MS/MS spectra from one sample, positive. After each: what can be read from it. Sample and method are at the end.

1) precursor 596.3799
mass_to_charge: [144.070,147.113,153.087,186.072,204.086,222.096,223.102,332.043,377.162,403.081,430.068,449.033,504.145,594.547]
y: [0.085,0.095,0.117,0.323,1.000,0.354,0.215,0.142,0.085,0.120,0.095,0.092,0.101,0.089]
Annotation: Ion formula probably C32H54NO9+. Estimated probability 0.80. tR 199 s.
Possible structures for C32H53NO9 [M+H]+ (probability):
- CC(=O)NC1C(OC2CCC3(C)C(C2)CC(O)C2C3CCC3(C)C(C(C)CCC(=O)O)CCC23)OC(CO)C(O)C1O: 0.34
- CC(=O)NC1C(OC2CCC3(C)C(CCC4C3CC(O)C3(C)C(C(C)CCC(=O)O)CCC43)C2)OC(CO)C(O)C1O: 0.13
- CC(=O)NC1C(OC2CCC3(C)C(C2)C(O)CC2C4CCC(C(C)CCC(=O)O)C4(C)CCC23)OC(CO)C(O)C1O: 0.10
- CC(=O)NC1C(OC2CC3CC(O)CCC3(C)C3CCC4(C)C(C(C)CCC(=O)O)CCC4C23)OC(CO)C(O)C1O: 0.07
- CC(=O)NC1C(OC2CC3C4CCC(C(C)CCC(=O)O)C4(C)CCC3C3(C)CCC(O)CC23)OC(CO)C(O)C1O: 0.06
- none of these: 0.30
Fragment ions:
- 204.086 C8H14NO5+
- 222.096 C8H16NO6+

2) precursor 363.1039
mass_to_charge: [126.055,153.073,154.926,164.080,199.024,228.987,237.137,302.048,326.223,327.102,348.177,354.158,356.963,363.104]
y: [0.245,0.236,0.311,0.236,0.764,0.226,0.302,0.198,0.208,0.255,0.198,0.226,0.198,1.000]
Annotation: Ion formula probably C16H20NaO8+. This scan alone may not settle the call. Much of the strong signal is not assigned to this ion. tR 174 s.

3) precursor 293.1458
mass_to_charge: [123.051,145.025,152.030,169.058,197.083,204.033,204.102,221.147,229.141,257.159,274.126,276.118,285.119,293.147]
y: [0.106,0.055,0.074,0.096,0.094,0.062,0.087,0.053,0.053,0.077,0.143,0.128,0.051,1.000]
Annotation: Ion formula probably C13H22N2NaO4+. This scan alone may not settle the call. Estimated probability 0.85. tR 169 s.
Fragment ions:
- 123.051 C4H8N2NaO+
- 152.030 C5H7NNaO3+
- 169.058 C5H10N2NaO3+
- 204.102 C12H14NO2+ loss of CH8NNaO2
- 221.147 C9H21N2O4+ loss of C4HNa
- 276.118 C13H19NNaO4+ loss of NH3
- 293.147 C13H22N2NaO4+ (precursor)

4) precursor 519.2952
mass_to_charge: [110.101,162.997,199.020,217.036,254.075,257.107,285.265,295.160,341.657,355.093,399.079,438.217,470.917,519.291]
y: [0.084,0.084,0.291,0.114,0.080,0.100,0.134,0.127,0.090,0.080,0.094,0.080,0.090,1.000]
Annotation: Ion formula probably C27H44NaO8+. This scan alone may not settle the call. tR 215 s.

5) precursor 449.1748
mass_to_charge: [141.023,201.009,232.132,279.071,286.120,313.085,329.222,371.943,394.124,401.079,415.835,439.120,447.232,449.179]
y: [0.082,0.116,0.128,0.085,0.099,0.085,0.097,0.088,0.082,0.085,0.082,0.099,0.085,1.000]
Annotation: Ion formula probably C21H30NaO9+. Another ion of the same compound would help confirm this. tR 171 s.

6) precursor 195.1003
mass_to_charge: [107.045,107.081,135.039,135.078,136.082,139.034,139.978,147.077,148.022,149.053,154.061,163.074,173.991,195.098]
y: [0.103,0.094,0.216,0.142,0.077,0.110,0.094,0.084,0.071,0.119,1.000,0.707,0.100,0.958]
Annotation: Neutral losses: CH4O to 163.074, C2H4O2 to 135.078. Tentative formulas, best first: C11H15O3+ (38% of fragment height). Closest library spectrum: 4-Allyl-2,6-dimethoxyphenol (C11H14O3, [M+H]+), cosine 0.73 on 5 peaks; too weak to name it. tR 174 s.

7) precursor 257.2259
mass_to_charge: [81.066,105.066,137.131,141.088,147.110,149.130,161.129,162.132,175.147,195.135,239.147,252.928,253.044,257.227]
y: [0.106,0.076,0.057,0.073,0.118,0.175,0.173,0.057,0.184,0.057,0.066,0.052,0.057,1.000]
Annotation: Ion formula probably C19H29+. This scan alone may not settle the call. tR 204 s.

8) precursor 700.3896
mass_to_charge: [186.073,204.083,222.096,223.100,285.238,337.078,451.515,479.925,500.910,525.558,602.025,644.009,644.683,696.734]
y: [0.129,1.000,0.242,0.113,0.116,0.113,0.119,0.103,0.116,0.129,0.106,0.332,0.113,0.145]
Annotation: Ion formula probably C35H58NO13+. This scan alone may not settle the call. Much of the strong signal is not assigned to this ion. tR 189 s.

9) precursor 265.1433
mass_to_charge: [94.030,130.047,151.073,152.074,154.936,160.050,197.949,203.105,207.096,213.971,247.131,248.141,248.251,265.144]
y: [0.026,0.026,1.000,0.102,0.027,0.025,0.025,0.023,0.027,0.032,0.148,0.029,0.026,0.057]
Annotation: [M+H]+ of C15H20O4; best candidate, uncertain: Gamma-CEHC, Cc1c(O)cc2c(c1C)OC(C)(CCC(=O)O)CC2. Estimated probability 0.51. tR 173 s.
Possible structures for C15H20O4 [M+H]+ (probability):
- Gamma-CEHC, Cc1c(O)cc2c(c1C)OC(C)(CCC(=O)O)CC2: 0.51
- Cc1cc(O)c(C)c2c1OC(C)(CCC(=O)O)CC2: 0.19
- Cc1cc2c(c(C)c1O)CC(CC(=O)O)C(C)(C)O2: 0.14
- Cc1cc2c(c(C)c1O)CCC(C)(CCC(=O)O)O2: 0.05
- none of these: 0.11
Fragment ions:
- 151.073 C9H11O2+
- 247.131 C15H19O3+ loss of H2O
- 265.144 C15H21O4+ (precursor)

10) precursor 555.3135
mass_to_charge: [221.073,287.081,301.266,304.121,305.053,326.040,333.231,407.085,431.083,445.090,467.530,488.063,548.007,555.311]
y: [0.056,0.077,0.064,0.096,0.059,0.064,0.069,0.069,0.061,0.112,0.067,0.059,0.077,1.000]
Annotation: Ion formula probably C27H48NaO10+. Another ion of the same compound would help confirm this. tR 221 s.

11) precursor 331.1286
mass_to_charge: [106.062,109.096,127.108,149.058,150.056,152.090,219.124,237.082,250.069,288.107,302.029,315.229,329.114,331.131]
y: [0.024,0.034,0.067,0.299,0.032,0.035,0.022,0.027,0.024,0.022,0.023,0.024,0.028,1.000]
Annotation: [M+H]+ of C17H19N3O2S; a weak lead is Ufiprazole, COc1ccc2nc(SCc3ncc(C)c(OC)c3C)[nH]c2c1 or something close to it. The selected precursor is its M+1 isotope peak. Estimated probability 0.64. tR 177 s.

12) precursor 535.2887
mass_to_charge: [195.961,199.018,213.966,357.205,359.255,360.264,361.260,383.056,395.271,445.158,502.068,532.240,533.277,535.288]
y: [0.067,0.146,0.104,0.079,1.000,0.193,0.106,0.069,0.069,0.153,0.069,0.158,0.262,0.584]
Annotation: Ion formula probably C27H44NaO9+. This scan alone may not settle the call. Estimated probability 0.76. tR 204 s.
Fragment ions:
- 357.205 C20H30NaO4+
- 361.260 C19H37O6+
- 395.271 C21H40NaO5+
- 535.288 C27H44NaO9+ (precursor)

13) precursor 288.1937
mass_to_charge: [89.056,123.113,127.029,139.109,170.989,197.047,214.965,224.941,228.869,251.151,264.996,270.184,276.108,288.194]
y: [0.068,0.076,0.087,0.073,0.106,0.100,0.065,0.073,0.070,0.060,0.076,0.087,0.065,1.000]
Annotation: Ion formula probably C18H26NO2+. This scan alone may not settle the call. tR 187 s.

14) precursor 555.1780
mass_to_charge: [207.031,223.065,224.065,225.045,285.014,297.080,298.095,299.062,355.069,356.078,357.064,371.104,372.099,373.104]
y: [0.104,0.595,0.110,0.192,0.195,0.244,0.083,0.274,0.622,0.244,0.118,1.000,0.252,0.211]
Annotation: Reads as siloxane background ion. Estimated probability 0.95. tR 325 s.

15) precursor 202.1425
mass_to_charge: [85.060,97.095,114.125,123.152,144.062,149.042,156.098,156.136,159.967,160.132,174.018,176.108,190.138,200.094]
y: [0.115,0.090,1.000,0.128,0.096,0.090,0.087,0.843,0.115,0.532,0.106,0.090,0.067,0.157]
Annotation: The ion is C10H20NO3+. This scan alone may not settle the call. tR 189 s.

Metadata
Source: Homo sapiens
Instrument: maXis
Clinical group: healthy
Material: urine
Data set: DrugMetabolism
